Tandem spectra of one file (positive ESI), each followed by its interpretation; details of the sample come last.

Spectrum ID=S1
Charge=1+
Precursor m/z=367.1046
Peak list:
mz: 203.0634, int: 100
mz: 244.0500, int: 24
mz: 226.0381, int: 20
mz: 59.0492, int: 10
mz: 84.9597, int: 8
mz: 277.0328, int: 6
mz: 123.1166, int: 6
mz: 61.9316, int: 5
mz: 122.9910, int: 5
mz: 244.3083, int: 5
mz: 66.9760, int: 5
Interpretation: Small ions: 123.1166 C9H15+, 59.0492 C3H7O+. RT 667 s.

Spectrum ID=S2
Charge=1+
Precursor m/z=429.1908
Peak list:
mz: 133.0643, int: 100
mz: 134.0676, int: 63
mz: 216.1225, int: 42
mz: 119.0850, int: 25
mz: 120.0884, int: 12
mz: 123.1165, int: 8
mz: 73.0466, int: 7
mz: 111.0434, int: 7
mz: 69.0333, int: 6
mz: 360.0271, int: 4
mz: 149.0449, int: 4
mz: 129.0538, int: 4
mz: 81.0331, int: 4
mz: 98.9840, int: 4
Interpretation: Small ions: 123.1165 C9H15+, 119.0850 C9H11+, 111.0434 C6H7O2+, 69.0333 C4H5O+. RT 686 s.

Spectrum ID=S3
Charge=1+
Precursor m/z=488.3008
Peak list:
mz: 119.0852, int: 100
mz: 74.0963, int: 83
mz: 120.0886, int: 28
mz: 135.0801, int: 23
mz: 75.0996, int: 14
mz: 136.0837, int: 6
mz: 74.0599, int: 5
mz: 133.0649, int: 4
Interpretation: Tentative composition C28H42NO6+. This scan alone may not settle the call. Estimated probability 0.69. RT 689 s.
Annotated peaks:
  74.0599: C3H8NO+
  74.0963: C4H12N+
  119.0852: C9H11+
  135.0801: C9H11O+

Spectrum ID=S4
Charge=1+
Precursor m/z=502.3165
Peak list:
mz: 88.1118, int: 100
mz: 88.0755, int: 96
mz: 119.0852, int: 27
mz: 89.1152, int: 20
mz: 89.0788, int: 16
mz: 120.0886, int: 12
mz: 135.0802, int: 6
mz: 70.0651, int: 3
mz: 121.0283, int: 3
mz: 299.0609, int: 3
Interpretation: Small ions: 135.0802 C9H11O+, 119.0852 C9H11+, 88.1118 C5H14N+, 88.0755 C4H10NO+. RT 689 s.

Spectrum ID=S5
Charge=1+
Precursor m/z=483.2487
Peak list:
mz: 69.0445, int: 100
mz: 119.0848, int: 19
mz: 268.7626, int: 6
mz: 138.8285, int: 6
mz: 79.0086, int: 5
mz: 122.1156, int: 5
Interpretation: Small ions: 119.0848 C9H11+, 69.0445 C3H5N2+. Candidate ion formulas, none certain: C27H35N2O6+ 0.14. RT 692 s.

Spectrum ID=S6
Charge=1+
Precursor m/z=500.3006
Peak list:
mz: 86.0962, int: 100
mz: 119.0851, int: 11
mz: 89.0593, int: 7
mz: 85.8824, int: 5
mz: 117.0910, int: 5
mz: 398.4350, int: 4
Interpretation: Candidate ion formulas, none certain: C29H42NO6+ 0.77. If C29H42NO6+: peaks explained: 119.0851 C9H11+, 117.0910 C6H13O2+, 86.0962 C5H12N+. RT 693 s.

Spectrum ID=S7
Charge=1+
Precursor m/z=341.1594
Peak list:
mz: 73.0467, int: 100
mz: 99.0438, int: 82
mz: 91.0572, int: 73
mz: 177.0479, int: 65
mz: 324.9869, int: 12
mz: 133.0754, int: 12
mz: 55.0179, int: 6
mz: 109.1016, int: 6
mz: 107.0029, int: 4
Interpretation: Tentative composition C17H25O7+. This ion alone may not settle the call. Much of the strong signal is not assigned to this ion. RT 699 s.

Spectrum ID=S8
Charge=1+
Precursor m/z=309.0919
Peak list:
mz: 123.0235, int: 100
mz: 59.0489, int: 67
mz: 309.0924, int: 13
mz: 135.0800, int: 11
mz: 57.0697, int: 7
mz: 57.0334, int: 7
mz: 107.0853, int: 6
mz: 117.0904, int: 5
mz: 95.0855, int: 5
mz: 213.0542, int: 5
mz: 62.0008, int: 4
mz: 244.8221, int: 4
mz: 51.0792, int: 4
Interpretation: Candidate ion formulas, none certain: C19H14FO3+ 0.90. If C19H14FO3+: fragments: 213.0542 C13H9O3+, 59.0489 C3H7O+, 57.0334 C3H5O+. RT 702 s.

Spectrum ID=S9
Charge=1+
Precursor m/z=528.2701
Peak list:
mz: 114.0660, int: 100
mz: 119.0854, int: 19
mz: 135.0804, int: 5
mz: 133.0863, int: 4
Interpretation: Small ions: 119.0854 C9H11+, 114.0660 C4H8N3O+. Candidate ion formulas, none certain: C28H38N3O7+ 0.37. RT 713 s.

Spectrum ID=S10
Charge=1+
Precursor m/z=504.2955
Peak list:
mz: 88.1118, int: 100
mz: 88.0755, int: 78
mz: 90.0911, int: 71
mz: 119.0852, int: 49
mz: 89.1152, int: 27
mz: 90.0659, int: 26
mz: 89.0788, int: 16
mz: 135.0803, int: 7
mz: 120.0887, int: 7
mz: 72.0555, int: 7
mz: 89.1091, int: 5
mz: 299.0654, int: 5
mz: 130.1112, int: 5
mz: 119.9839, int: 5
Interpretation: Small ions: 135.0803 C9H11O+, 119.0852 C9H11+, 90.0911 C4H12NO+, 88.1118 C5H14N+, 88.0755 C4H10NO+, 72.0555 C2H6N3+. RT 715 s.

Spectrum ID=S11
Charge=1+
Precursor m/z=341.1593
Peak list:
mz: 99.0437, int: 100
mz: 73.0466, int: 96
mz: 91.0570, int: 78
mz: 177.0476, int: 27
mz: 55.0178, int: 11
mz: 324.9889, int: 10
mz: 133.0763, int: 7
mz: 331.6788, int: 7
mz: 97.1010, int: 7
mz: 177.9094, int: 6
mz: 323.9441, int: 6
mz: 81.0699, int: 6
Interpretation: Tentative composition C17H25O7+. This ion alone may not settle the call. Much of the strong signal is not assigned to this ion. RT 719 s.

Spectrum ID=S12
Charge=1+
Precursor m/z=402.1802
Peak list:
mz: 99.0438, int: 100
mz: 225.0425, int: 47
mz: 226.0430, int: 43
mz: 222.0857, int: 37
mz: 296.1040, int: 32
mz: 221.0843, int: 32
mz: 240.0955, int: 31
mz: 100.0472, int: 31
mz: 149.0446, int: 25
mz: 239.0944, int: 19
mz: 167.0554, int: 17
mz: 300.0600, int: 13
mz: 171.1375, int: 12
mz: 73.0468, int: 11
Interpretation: Small ions: 171.1375 C10H19O2+, 99.0438 C5H7O2+. RT 723 s.

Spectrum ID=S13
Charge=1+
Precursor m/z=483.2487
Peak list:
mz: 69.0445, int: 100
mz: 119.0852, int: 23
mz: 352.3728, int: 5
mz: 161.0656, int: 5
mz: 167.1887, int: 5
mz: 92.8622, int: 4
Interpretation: Small ions: 119.0852 C9H11+, 69.0445 C3H5N2+. Candidate ion formulas, none certain: C27H35N2O6+ 0.31. RT 741 s.

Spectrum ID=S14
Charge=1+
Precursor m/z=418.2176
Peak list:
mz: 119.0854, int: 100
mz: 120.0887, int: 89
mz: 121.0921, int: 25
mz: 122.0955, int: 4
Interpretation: Small ions: 119.0854 C9H11+. Candidate ion formulas, none certain: C18H32N3O8+ 0.09. RT 742 s.

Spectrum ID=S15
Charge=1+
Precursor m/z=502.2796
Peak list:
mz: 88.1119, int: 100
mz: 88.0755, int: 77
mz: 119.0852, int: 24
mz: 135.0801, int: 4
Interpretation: Candidate ion formulas, none certain: C28H40NO7+ 0.82. If C28H40NO7+: fragments: 135.0801 C9H11O+, 119.0852 C9H11+. RT 744 s.

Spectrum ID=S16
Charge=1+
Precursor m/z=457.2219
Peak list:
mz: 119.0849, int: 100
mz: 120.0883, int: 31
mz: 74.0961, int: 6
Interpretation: Tentative composition C26H33O7+. Estimated probability 0.51. RT 754 s.
Annotated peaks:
  119.0849: C9H11+

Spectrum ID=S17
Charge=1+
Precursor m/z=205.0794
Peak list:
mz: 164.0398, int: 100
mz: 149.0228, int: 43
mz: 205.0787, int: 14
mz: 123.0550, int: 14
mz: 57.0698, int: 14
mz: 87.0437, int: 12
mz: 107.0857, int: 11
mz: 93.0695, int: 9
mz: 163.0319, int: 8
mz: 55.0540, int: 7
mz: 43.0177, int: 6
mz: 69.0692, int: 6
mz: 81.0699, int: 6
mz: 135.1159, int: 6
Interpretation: Tentative composition C11H13N2S+. Estimated probability 0.76. RT 758 s.
Annotated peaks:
  55.0540: C4H7+ (C7H6N2S lost)
  57.0698: C4H9+ (C7H4N2S lost)
  69.0692: C5H9+ (C6H4N2S lost)
  81.0699: C6H9+ (C5H4N2S lost)
  93.0695: C7H9+ (C4H4N2S lost)
  107.0857: C8H11+ (C3H2N2S lost)
  163.0319: C8H7N2S+ (C3H6 lost)
  164.0398: C8H8N2S+•
  205.0787: precursor

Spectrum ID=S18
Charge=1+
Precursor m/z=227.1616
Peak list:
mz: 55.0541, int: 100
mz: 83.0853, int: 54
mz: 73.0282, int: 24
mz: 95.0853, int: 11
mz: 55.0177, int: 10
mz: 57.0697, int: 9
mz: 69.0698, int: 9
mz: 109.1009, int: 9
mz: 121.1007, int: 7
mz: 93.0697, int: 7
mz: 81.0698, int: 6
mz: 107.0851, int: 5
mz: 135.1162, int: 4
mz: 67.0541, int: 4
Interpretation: Small ions: 57.0697 C4H9+. Candidate ion formulas, none certain: C11H24NaO3+ 0.21. RT 768 s.

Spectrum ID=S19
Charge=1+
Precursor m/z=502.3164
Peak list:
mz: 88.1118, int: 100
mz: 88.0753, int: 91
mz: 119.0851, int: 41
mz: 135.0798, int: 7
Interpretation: Candidate ion formulas, none certain: C29H44NO6+ 0.89. If C29H44NO6+: main product ions: 135.0798 C9H11O+, 119.0851 C9H11+. RT 770 s.

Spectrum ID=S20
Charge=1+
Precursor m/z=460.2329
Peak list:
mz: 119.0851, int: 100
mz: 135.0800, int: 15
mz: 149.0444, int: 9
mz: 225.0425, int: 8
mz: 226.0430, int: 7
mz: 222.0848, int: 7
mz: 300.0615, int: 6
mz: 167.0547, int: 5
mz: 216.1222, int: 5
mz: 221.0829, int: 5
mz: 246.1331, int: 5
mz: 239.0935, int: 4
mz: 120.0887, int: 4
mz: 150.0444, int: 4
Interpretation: Tentative composition C25H34NO7+. Estimated probability 0.77. RT 772 s.
Annotated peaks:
  119.0851: C9H11+
  135.0800: C9H11O+
  149.0444: C5H9O5+
  167.0547: C5H11O6+
  216.1222: C10H18NO4+
  246.1331: C11H20NO5+

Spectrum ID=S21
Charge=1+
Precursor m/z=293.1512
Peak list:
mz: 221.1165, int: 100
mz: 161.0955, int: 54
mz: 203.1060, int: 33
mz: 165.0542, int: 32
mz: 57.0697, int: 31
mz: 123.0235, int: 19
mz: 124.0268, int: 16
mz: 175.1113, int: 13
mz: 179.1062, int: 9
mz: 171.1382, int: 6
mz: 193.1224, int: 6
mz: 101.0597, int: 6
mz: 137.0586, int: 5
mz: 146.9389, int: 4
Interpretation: Small ions: 101.0597 C5H9O2+, 57.0697 C4H9+. Candidate ion formulas, none certain: C13H26O5P+ 0.25. RT 778 s.

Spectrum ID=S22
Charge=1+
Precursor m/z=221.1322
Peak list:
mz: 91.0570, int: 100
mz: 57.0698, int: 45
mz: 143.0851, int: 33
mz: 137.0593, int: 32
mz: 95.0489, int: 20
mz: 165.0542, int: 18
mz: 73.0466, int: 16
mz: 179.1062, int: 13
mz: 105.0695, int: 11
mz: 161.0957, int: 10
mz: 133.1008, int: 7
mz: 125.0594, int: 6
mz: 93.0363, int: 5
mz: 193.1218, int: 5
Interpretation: Tentative composition C17H17+. The call may need more than this one scan. Much of the strong signal is not assigned to this ion. RT 790 s.

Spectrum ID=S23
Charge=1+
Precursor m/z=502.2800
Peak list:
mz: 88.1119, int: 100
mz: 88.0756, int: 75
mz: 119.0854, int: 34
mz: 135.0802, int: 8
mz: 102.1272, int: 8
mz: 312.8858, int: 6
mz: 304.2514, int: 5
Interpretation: Candidate ion formulas, none certain: C28H40NO7+ 0.85. If C28H40NO7+: fragment formulas: 135.0802 C9H11O+, 119.0854 C9H11+. RT 791 s.

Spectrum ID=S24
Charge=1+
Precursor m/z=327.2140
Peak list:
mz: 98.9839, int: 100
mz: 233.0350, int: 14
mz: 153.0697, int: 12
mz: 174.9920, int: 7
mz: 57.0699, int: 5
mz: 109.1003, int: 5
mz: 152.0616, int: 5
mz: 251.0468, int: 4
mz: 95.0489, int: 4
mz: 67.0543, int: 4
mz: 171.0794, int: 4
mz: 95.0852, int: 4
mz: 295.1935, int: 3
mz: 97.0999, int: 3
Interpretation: Small ions: 57.0699 C4H9+. Candidate ion formulas, none certain: C16H32NaO5+ 0.11. RT 812 s.

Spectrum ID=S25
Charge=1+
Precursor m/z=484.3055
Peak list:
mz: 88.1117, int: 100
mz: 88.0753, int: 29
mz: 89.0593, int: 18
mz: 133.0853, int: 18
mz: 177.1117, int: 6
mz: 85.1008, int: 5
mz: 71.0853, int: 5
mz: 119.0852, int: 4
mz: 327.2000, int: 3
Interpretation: Small ions: 133.0853 C6H13O3+, 89.0593 C4H9O2+, 88.1117 C5H14N+, 88.0753 C4H10NO+, 85.1008 C6H13+, 71.0853 C5H11+. Commonly read as 133.0853 (polyethylene glycol unit), 89.0593 (polyethylene glycol unit), though other structures fit. RT 813 s.

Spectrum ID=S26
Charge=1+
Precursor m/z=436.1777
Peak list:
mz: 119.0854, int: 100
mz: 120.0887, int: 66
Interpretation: Small ions: 119.0854 C9H11+. RT 827 s.

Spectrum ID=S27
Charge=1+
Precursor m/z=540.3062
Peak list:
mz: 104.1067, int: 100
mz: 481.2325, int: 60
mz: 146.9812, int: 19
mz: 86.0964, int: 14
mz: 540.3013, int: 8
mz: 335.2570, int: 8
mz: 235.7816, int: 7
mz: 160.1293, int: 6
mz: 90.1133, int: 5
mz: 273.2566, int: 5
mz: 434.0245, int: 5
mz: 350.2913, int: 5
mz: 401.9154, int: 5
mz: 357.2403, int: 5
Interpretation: Ion C26H48NNaO7P+, likely [M+Na]+ of C26H48NO7P; structure open. Class: Glycerophospholipids. Estimated probability 0.96. RT 853 s.
Annotated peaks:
  86.0964: C5H12N+
  104.1067: C5H14NO+
  146.9812: C2H5NaO4P+
  273.2566: C20H33+
  335.2570: C21H35O3+
  481.2325: C23H39NaO7P+ (C3H9N lost)
  540.3013: precursor

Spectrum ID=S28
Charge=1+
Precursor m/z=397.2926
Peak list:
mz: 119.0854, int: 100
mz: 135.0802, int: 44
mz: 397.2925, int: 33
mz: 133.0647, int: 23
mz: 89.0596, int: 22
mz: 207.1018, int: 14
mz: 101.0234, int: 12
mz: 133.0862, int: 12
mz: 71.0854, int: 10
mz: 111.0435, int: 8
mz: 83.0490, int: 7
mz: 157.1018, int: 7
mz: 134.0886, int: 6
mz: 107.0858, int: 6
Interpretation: Small ions: 135.0802 C9H11O+, 119.0854 C9H11+, 111.0435 C6H7O2+, 107.0858 C8H11+, 101.0234 C4H5O3+, 89.0596 C4H9O2+, 83.0490 C5H7O+, 71.0854 C5H11+. Commonly read as 89.0596 (polyethylene glycol unit), though other structures fit. Candidate ion formulas, none certain: C21H42NaO5+ 0.09. RT 855 s.

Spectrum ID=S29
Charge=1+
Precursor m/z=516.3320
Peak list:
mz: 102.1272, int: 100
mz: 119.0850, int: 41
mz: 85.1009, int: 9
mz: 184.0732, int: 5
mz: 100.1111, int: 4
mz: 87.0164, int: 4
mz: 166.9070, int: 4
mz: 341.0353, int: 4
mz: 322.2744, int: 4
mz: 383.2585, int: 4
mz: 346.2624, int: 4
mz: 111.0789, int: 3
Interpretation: Small ions: 119.0850 C9H11+, 102.1272 C6H16N+, 85.1009 C6H13+. RT 858 s.

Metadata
Species: Homo sapiens
Acquired on: Orbitrap Eclipse
Preparation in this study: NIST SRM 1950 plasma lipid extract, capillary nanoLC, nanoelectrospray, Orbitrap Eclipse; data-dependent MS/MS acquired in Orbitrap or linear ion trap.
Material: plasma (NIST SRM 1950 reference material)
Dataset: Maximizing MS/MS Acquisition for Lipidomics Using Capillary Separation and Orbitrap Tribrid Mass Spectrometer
